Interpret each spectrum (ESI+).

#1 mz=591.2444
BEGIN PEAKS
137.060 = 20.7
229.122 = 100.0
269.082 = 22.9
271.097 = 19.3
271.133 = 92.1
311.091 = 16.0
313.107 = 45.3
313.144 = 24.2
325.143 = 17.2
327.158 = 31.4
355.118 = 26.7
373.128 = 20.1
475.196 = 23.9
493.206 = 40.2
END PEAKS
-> Candidate ion formulas, none certain: C30H39O12+, score 0.73. If C30H39O12+: fragments: 493.206 C25H33O10+, 475.196 C25H31O9+, 373.128 C20H21O7+, 355.118 C20H19O6+, 327.158 C20H23O4+, 325.143 C20H21O4+, 313.144 C19H21O4+, 313.107 C18H17O5+, 311.091 C18H15O5+, 271.133 C17H19O3+, 271.097 C16H15O4+, 269.082 C16H13O4+, 229.122 C15H17O2+, 137.060 C8H9O2+. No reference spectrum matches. Retention time: 5.4 min.

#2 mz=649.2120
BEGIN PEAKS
69.034 = 15.4 = C4H5O+
85.029 = 5.4 = C4H5O2+
128.879 = 4.0
129.055 = 13.2 = C6H9O3+
189.075 = 5.5 = C8H13O5+
225.764 = 5.4
249.800 = 6.3
299.092 = 53.3 = C17H15O5+
311.091 = 20.2 = C18H15O5+
341.102 = 10.6 = C19H17O6+
423.150 = 13.2 = C17H27O12+
441.158 = 21.8 = C17H29O13+
443.133 = 9.6 = C23H23O9+
461.143 = 100.0 = C23H25O10+
END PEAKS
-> Tentative composition C31H37O15+. Retention time: 5.4 min.
Chance of each structure for C31H36O15 [M+H]+: Embigenin 2''-(2'''-acetylrhamnoside), COc1ccc(-c2cc(=O)c3c(O)c(C4OC(CO)C(O)C(O)C4OC4OC(C)C(O)C(O)C4OC(C)=O)c(OC)cc3o2)cc1 (0.17) | COc1ccc(-c2cc(=O)c3c(O)c(C4OC(CO)C(O)C(OC(C)=O)C4OC4OC(C)C(O)C(O)C4O)c(OC)cc3o2)cc1 (0.03) | none of these (0.80)

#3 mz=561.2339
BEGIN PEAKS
107.851 = 7.4
121.102 = 12.6 = C9H13+
179.034 = 12.3 = C9H7O4+
189.055 = 12.3 = C11H9O3+
215.071 = 25.8 = C13H11O3+
243.065 = 44.6 = C14H11O4+
254.243 = 6.9
261.075 = 100.0 = C14H13O5+
271.215 = 8.3
279.085 = 8.5
337.184 = 11.6 = C15H29O8+
337.220 = 18.1
381.168 = 32.9 = C23H25O5+
383.190 = 7.7
END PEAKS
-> Tentative composition C29H37O11+. Retention time: 5.9 min.

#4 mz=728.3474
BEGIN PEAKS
177.055 = 6.4 = C10H9O3+
203.106 = 6.1 = C13H15O2+
229.086 = 100.0 = C14H13O3+
247.097 = 19.4 = C14H15O4+
269.117 = 17.9 = C17H17O3+
287.128 = 54.6 = C17H19O4+
305.138 = 51.3 = C17H21O5+
351.195 = 95.5 = C23H27O3+
369.205 = 23.2 = C23H29O4+
443.315 = 6.7 = C28H43O4+
444.319 = 6.4
462.328 = 25.4
507.837 = 5.8
590.756 = 6.1
END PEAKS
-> Tentative composition C35H54NO15+. Retention time: 5.9 min.

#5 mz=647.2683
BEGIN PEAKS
185.042 = 1.0 = C6H10NaO5+
231.099 = 10.1 = C12H16NaO3+
309.094 = 1.0 = C13H18NaO7+
339.102 = 0.5
485.214 = 21.9 = C25H34NaO8+
647.267 = 100.0 = C31H44NaO13+ (precursor)
END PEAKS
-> Tentative composition C31H44NaO13+. Retention time: 5.6 min.

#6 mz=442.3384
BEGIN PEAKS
57.034 = 7.1 = C3H5O+
59.050 = 100.0 = C3H7O+
99.081 = 2.3
115.076 = 3.0
117.091 = 62.2 = C6H13O2+
175.133 = 22.1 = C9H19O3+
233.174 = 6.8 = C12H25O4+
425.311 = 4.3 = C21H45O8+ (loss of NH3)
END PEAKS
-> Likely PPG (7), CC(O)COC(C)COC(C)COC(C)COC(C)COC(C)COC(C)CO (C21H44O8, [M+NH4]+). Class: Organooxygen compounds. Retention time: 6.2 min.
Chance of each structure for C21H44O8 [M+NH4]+: PPG (7), CC(O)COC(C)COC(C)COC(C)COC(C)COC(C)COC(C)CO (0.86) | CC(O)COCC(C)OCC(C)OCC(C)OCC(C)OCC(C)OCC(C)O (0.03) | none of these (0.11)

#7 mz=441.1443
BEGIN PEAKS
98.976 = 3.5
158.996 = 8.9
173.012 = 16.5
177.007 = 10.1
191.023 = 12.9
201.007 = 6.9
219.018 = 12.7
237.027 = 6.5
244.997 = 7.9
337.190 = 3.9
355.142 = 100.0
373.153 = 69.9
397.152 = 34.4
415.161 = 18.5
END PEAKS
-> Mass differences fit C3H2O3 to 355.142. Candidate ion formulas, none certain: C18H25N4O7S+, score 0.19. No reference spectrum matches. Retention time: 5.8 min.

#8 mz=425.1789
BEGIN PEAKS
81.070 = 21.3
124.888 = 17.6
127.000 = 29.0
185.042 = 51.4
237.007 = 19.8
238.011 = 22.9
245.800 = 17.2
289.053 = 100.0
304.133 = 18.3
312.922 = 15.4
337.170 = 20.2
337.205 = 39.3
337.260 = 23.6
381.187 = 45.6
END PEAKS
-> Small ions: 81.070 C6H9+. Formula: undetermined. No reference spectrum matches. Retention time: 6.0 min.

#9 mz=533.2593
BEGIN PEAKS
85.029 = 63.4 = C4H5O2+
97.029 = 14.7 = C5H5O2+
127.039 = 22.1 = C6H7O3+
135.080 = 11.9 = C9H11O+
145.050 = 37.6 = C6H9O4+
165.127 = 20.5 = C11H17O+
191.143 = 100.0 = C13H19O+
193.159 = 13.5 = C13H21O+
231.102 = 27.3 = C14H15O3+
249.028 = 15.9
291.038 = 30.2
371.222 = 52.2 = C23H31O4+
487.184 = 23.0
533.257 = 28.1 = C25H41O12+ (precursor)
END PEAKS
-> Tentative composition C25H41O12+. Retention time: 5.4 min.

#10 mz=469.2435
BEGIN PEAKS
81.070 = 4.7 = C6H9+
95.086 = 7.6 = C7H11+
105.070 = 7.2 = C8H9+
107.086 = 4.4 = C8H11+
109.102 = 10.7 = C8H13+
119.086 = 9.7 = C9H11+
121.101 = 5.9 = C9H13+
123.117 = 3.8
133.101 = 7.7 = C10H13+
147.117 = 44.1 = C11H15+
161.132 = 8.0 = C12H17+
175.150 = 3.2
203.179 = 100.0 = C15H23+
424.902 = 3.4
END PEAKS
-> Tentative composition C24H37O9+. Retention time: 5.6 min.

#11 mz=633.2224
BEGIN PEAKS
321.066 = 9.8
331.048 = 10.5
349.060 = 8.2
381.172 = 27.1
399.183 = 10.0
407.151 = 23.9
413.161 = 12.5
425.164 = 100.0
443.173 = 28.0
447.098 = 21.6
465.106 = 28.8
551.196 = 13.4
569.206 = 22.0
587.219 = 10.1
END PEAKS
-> Mass differences fit CH2O2 to 587.219, CH2O2 + H2O to 569.206. Candidate ion formulas, none certain: C37H33N2O8+, score 0.17. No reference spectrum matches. Retention time: 5.8 min.

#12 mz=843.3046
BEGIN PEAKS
158.100 = 5.8
179.883 = 6.0
195.968 = 6.5
205.047 = 10.1 = C9H10NaO4+
249.077 = 5.6 = C13H13O5+
249.111 = 6.3
381.115 = 11.2 = C16H22NaO9+
395.133 = 7.9 = C19H23O9+
408.345 = 6.5
454.157 = 14.6 = C32H22O3+•
467.166 = 12.8 = C24H28NaO8+
603.708 = 7.3
681.249 = 57.4 = C34H42NaO13+
843.303 = 100.0 = C40H52NaO18+ (precursor)
END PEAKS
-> Tentative composition C40H52NaO18+. Retention time: 5.6 min.

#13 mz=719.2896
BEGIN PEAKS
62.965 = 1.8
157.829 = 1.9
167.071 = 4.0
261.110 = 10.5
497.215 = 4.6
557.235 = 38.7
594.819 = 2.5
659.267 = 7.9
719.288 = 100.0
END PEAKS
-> Mass differences fit C2H4O2 to 659.267, C6H10O5 to 557.235. Small ions: 167.071 C9H11O3+. Candidate ion formulas, none certain: C29H52O18P+, score 0.29; C34H48NaO15+, score 0.10. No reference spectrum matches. Retention time: 6.2 min.

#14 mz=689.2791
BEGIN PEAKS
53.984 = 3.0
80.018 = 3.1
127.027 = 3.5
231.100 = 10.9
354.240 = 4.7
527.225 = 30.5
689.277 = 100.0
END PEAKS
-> Mass differences fit C6H10O5 to 527.225. Formula: undetermined. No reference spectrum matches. Retention time: 6.3 min.

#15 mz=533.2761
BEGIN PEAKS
175.040 = 2.6
193.050 = 4.0
231.101 = 25.7 = C14H15O3+
249.027 = 4.0
291.038 = 9.2
353.211 = 9.0 = C23H29O3+
367.143 = 3.4
371.221 = 100.0 = C23H31O4+
389.232 = 9.9 = C23H33O5+
487.184 = 15.4
END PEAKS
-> Tentative composition C29H41O9+. Retention time: 5.4 min.

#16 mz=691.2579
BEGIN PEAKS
61.885 = 5.0
66.913 = 5.4
68.981 = 5.3
85.120 = 7.2
181.086 = 66.8 = C10H13O3+
219.101 = 6.6 = C13H15O3+
233.116 = 6.8 = C12H18NaO3+
469.180 = 15.7
511.194 = 25.6 = C26H32NaO9+
513.205 = 8.2
691.256 = 100.0 = C32H44NaO15+ (precursor)
END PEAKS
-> C32H44NaO15+; most likely C32H44O15 as [M+Na]+. No structure assigned. Another ion of the same compound would help confirm this. Retention time: 5.6 min.

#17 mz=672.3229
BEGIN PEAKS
167.070 = 75.8 = C9H11O3+
173.059 = 7.3 = C11H9O2+
187.075 = 10.6 = C12H11O2+
205.086 = 38.5 = C12H13O3+
217.086 = 55.1 = C13H13O3+
219.101 = 15.5 = C13H15O3+
247.097 = 34.1 = C14H15O4+
265.106 = 9.2 = C14H17O5+
330.109 = 15.4 = C18H18O6+•
339.123 = 10.5 = C20H19O5+
351.122 = 18.4 = C21H19O5+
371.148 = 21.9
383.149 = 100.0
401.159 = 43.5
END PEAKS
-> C32H50NO14+; most likely C32H46O14 as [M+NH4]+. No structure assigned. Class: Lignan glycosides. Retention time: 5.6 min.

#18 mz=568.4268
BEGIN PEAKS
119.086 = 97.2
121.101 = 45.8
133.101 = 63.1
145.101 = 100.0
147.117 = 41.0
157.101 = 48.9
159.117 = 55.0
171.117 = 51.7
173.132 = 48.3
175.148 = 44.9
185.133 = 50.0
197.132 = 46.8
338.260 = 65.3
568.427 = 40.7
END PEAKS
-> Small ions: 173.132 C13H17+, 171.117 C13H15+, 159.117 C12H15+, 157.101 C12H13+, 147.117 C11H15+, 145.101 C11H13+, 133.101 C10H13+, 121.101 C9H13+, 119.086 C9H11+. Candidate ion formulas, none certain: C38H54N3O+, score 0.16. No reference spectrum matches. Retention time: 7.8 min.

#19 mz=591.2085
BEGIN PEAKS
71.050 = 6.3 = C4H7O+
82.879 = 6.4
85.029 = 19.7 = C4H5O2+
216.266 = 5.1
241.186 = 5.5
258.289 = 5.6
299.091 = 79.3 = C17H15O5+
311.091 = 31.3 = C18H15O5+
337.163 = 6.1 = C18H25O6+
337.210 = 20.1
341.104 = 5.4 = C19H17O6+
409.132 = 5.9 = C16H25O12+
445.150 = 100.0 = C23H25O9+
591.206 = 9.6 = C29H35O13+ (precursor)
END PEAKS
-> C29H35O13+; most likely C29H34O13 as [M+H]+. No structure assigned. Retention time: 5.7 min.

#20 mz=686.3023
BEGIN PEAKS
181.086 = 100.0 = C10H13O3+
219.101 = 14.6 = C13H15O3+
231.102 = 97.5 = C14H15O3+
233.117 = 12.7 = C14H17O3+
261.112 = 15.1 = C15H17O4+
321.133 = 12.5 = C17H21O6+
337.193 = 13.0 = C26H25+
358.141 = 27.7 = C20H22O6+•
359.149 = 14.9 = C20H23O6+
380.162 = 16.8
399.180 = 9.5 = C23H27O6+
411.179 = 57.4
429.190 = 24.9 = C24H29O7+
590.184 = 7.0
END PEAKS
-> C32H48NO15+; most likely C32H44O15 as [M+NH4]+. No structure assigned. This scan alone may not settle the call. Retention time: 5.6 min.

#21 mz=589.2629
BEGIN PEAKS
96.989 = 3.3 = C2H2NaO3+
138.098 = 4.0
194.121 = 3.9
269.078 = 26.7 = C14H14NaO4+
287.088 = 17.7 = C14H16NaO5+
327.264 = 3.8 = C21H36NaO+
391.187 = 4.1 = C23H28NaO4+
400.129 = 4.4
409.199 = 20.1 = C23H30NaO5+
427.208 = 35.2 = C23H32NaO6+
589.261 = 100.0 = C29H42NaO11+ (precursor)
END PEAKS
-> C29H42NaO11+; most likely C29H42O11 as [M+Na]+. No structure assigned. Retention time: 5.5 min.

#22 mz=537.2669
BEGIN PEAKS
175.148 = 5.4 = C13H19+
245.063 = 5.6 = C8H14NaO7+
271.041 = 3.4
289.053 = 100.0 = C9H14NaO9+
419.204 = 7.3 = C21H32NaO7+
451.267 = 3.7
463.193 = 41.9 = C22H32NaO9+ (loss of C4H10O)
493.277 = 22.4 = C25H42NaO8+ (loss of CO2)
537.266 = 81.1 = C26H42NaO10+ (precursor)
END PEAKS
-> C26H42NaO10+; most likely C26H42O10 as [M+Na]+. No structure assigned. Retention time: 7.3 min.

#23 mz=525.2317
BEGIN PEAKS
83.867 = 1.7
245.064 = 3.9 = C8H14NaO7+
277.179 = 10.0
289.052 = 4.0 = C9H14NaO9+
439.230 = 10.4 = C21H36NaO8+ (loss of C3H2O3)
440.823 = 2.1
481.241 = 67.4 = C23H38NaO9+ (loss of CO2)
525.231 = 100.0 = C24H38NaO11+ (precursor)
END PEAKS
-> C24H38NaO11+; most likely C24H38O11 as [M+Na]+. No structure assigned. Retention time: 5.9 min.

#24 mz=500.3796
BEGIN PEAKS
57.034 = 10.4 = C3H5O+
59.050 = 100.0 = C3H7O+
99.081 = 4.0 = C6H11O+
101.097 = 4.4 = C6H13O+
115.076 = 6.3 = C6H11O2+
117.091 = 58.3 = C6H13O2+
175.133 = 24.1 = C9H19O3+
190.033 = 2.7
233.176 = 5.8 = C12H25O4+
261.164 = 2.3
273.007 = 2.2
337.204 = 4.3
337.255 = 2.4
337.312 = 2.3
END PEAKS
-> Likely PPG (8), CC(O)COC(C)COC(C)COC(C)COC(C)COC(C)COC(C)COC(C)CO (C24H50O9, [M+NH4]+). Class: Organooxygen compounds. Retention time: 6.7 min.
Chance of each structure for C24H50O9 [M+NH4]+: PPG (8), CC(O)COC(C)COC(C)COC(C)COC(C)COC(C)COC(C)COC(C)CO (0.72) | CC(O)COC(C)COC(C)COC(C)COCC(C)OCC(C)OCC(C)OCC(C)O (0.06) | none of these (0.22)

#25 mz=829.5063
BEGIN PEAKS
81.071 = 1.7 = C6H9+
81.989 = 2.0
93.046 = 1.7
184.073 = 3.9 = C9H12O4+•
219.774 = 2.0
333.204 = 2.9
507.883 = 2.5
519.292 = 20.0 = C24H43N2O10+
531.685 = 2.2
551.282 = 18.0 = C24H43N2O12+
592.896 = 2.2
703.407 = 5.6 = C39H59O11+
745.859 = 3.2
829.505 = 100.0 = C42H73N2O14+ (precursor)
END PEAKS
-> Tentative composition C42H73N2O14+. Another ion of the same compound would help confirm this. Retention time: 7.4 min.

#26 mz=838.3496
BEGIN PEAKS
149.060 = 12.0 = C9H9O2+
167.070 = 10.4 = C9H11O3+
177.055 = 17.0 = C10H9O3+
181.049 = 26.0 = C9H9O4+
181.086 = 80.3 = C10H13O3+
191.071 = 19.5 = C11H11O3+
195.065 = 9.2 = C10H11O4+
207.102 = 10.2 = C12H15O3+
209.081 = 100.0 = C11H13O4+
235.098 = 12.9 = C16H13NO+•
249.113 = 11.5 = C14H17O4+
263.091 = 99.9 = C14H15O5+
413.161 = 13.8 = C23H25O7+
431.170 = 30.8 = C23H27O8+
END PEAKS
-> C40H56NO18+; most likely C40H52O18 as [M+NH4]+. No structure assigned. Retention time: 5.6 min.

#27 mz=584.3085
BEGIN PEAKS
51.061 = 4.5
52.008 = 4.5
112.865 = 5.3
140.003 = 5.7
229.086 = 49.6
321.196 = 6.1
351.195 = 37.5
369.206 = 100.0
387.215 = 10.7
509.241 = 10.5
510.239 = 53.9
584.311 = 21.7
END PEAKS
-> Tentative composition C29H46NO11+. Another ion of the same compound would help confirm this. Much of the strong signal is not assigned to this ion. Retention time: 5.5 min.

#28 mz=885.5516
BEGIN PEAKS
547.234 = 89.8 = C33H31N4O4+
579.259 = 13.6 = C34H35N4O5+
606.246 = 22.9 = C35H34N4O6+•
607.254 = 100.0 = C35H35N4O6+
857.557 = 5.3 = C54H73N4O5+ (loss of CO)
885.552 = 11.6 = C55H73N4O6+ (precursor)
END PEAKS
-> [M+H]+ of C55H72N4O6; a weak lead is Pheophytin-b, C=Cc1c(C)c2cc3nc(c4c5[nH]c(cc6nc(cc1[nH]2)C(C=O)=C6CC)c(C)c5C(=O)C4C(=O)OC)C(CCC(=O)OCC=C(C)CCCC(C)CCCC(C)CCCC(C)C)C3C or something close to it. Class: Tetrapyrroles and derivatives. Retention time: 7.7 min.
Chance of each structure for C55H72N4O6 [M+H]+: Pheophytin-b, C=Cc1c(C)c2cc3nc(c4c5[nH]c(cc6nc(cc1[nH]2)C(C=O)=C6CC)c(C)c5C(=O)C4C(=O)OC)C(CCC(=O)OCC=C(C)CCCC(C)CCCC(C)CCCC(C)C)C3C (0.67) | none of these (0.33)

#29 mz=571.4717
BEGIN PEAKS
55.055 = 18.6 = C4H7+
57.071 = 15.3 = C4H9+
67.055 = 18.2 = C5H7+
69.071 = 34.7 = C5H9+
81.070 = 24.7 = C6H9+
83.086 = 42.4 = C6H11+
93.070 = 28.2 = C7H9+
95.086 = 27.2 = C7H11+
97.102 = 42.7 = C7H13+
107.086 = 16.2 = C8H11+
111.117 = 17.5 = C8H15+
121.101 = 26.3 = C9H13+
135.117 = 16.0 = C10H15+
571.472 = 100.0 = C37H63O4+ (precursor)
END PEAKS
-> Tentative composition C37H63O4+. Retention time: 7.5 min.

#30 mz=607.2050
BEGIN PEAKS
71.050 = 9.3 = C4H7O+
85.029 = 15.3 = C4H5O2+
126.141 = 5.6
286.806 = 6.3
299.091 = 67.7 = C17H15O5+
311.091 = 26.4 = C18H15O5+
337.211 = 12.2
337.248 = 11.1
341.102 = 14.9 = C19H17O6+
357.829 = 6.3
425.124 = 11.9 = C23H21O8+
443.140 = 6.8 = C16H27O14+
461.144 = 100.0 = C23H25O10+
607.204 = 11.1 = C29H35O14+ (precursor)
END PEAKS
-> [M+H]+ of C29H34O14; probably embinin, COc1ccc(-c2cc(=O)c3c(O)c(C4OC(CO)C(O)C(O)C4OC4OC(C)C(O)C(O)C4O)c(OC)cc3o2)cc1 or a near isomer. Retention time: 6.0 min.

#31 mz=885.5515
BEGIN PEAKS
547.233 = 95.6 = C33H31N4O4+
579.260 = 12.3 = C34H35N4O5+
593.275 = 3.7
606.246 = 22.3 = C35H34N4O6+•
607.254 = 100.0 = C35H35N4O6+
857.553 = 5.5 = C54H73N4O5+ (loss of CO)
885.551 = 11.5 = C55H73N4O6+ (precursor)
END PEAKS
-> [M+H]+ of C55H72N4O6; a weak lead is Pheophytin-b, C=Cc1c(C)c2cc3nc(c4c5[nH]c(cc6nc(cc1[nH]2)C(C=O)=C6CC)c(C)c5C(=O)C4C(=O)OC)C(CCC(=O)OCC=C(C)CCCC(C)CCCC(C)CCCC(C)C)C3C or something close to it. Class: Tetrapyrroles and derivatives. Retention time: 8.3 min.
Chance of each structure for C55H72N4O6 [M+H]+: Pheophytin-b, C=Cc1c(C)c2cc3nc(c4c5[nH]c(cc6nc(cc1[nH]2)C(C=O)=C6CC)c(C)c5C(=O)C4C(=O)OC)C(CCC(=O)OCC=C(C)CCCC(C)CCCC(C)CCCC(C)C)C3C (0.67) | none of these (0.33)

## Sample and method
Organism: Peperomia obtusifolia
Acquired on: Orbitrap Fusion
Study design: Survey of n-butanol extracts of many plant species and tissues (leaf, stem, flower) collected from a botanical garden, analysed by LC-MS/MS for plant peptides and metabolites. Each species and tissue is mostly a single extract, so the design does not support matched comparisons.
Setting: botanical garden, adult live plants
Material: leaf
Dataset: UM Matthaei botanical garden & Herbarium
